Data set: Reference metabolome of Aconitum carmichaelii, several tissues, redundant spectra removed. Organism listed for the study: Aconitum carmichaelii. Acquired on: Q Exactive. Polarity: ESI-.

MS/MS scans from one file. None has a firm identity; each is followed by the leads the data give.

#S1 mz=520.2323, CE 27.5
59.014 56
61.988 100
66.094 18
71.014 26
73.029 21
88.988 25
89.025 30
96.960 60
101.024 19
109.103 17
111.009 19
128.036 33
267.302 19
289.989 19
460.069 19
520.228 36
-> Low-mass fragments fit 128.036 C5H6NO3-, 111.009 C5H3O3-, 101.024 C4H5O3-, 89.025 C3H5O3-, 73.029 C3H5O2-, 71.014 C3H3O2-, 59.014 C2H3O2-.

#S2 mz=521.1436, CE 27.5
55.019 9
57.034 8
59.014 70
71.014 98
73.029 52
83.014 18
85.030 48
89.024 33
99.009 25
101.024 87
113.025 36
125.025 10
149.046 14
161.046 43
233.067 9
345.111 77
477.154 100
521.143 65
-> Best ion formula, uncertain: C22H30ClO12-. (p = 0.81).
Peak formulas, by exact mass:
m/z 55.019 C3H3O-
m/z 57.034 C3H5O-
m/z 59.014 C2H3O2-
m/z 71.014 C3H3O2-
m/z 73.029 C3H5O2-
m/z 83.014 C4H3O2-
m/z 85.030 C4H5O2-
m/z 89.024 C3H5O3-
m/z 99.009 C4H3O3-
m/z 101.024 C4H5O3-
m/z 113.025 C5H5O3-
m/z 125.025 C6H5O3-
m/z 149.046 C5H9O5-
m/z 161.046 C6H9O5-
m/z 233.067 C9H13O7-
m/z 345.111 C16H22ClO6-
m/z 477.154 C21H30ClO10-
m/z 521.143 C22H30ClO12- (precursor)

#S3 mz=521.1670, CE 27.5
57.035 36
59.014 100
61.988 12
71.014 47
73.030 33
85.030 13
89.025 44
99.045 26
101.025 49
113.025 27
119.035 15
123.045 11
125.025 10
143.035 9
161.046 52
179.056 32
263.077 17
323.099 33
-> Best ion formula, uncertain: C25H29O12-. (p = 0.58).
Peak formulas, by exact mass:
m/z 57.035 C3H5O-
m/z 59.014 C2H3O2-
m/z 71.014 C3H3O2-
m/z 73.030 C3H5O2-
m/z 85.030 C4H5O2-
m/z 89.025 C3H5O3-
m/z 99.045 C5H7O2-
m/z 101.025 C4H5O3-
m/z 113.025 C5H5O3-
m/z 119.035 C4H7O4-
m/z 123.045 C7H7O2-
m/z 125.025 C6H5O3-
m/z 143.035 C6H7O4-
m/z 161.046 C6H9O5-
m/z 179.056 C6H11O6-
m/z 263.077 C10H15O8-
m/z 323.099 C12H19O10-
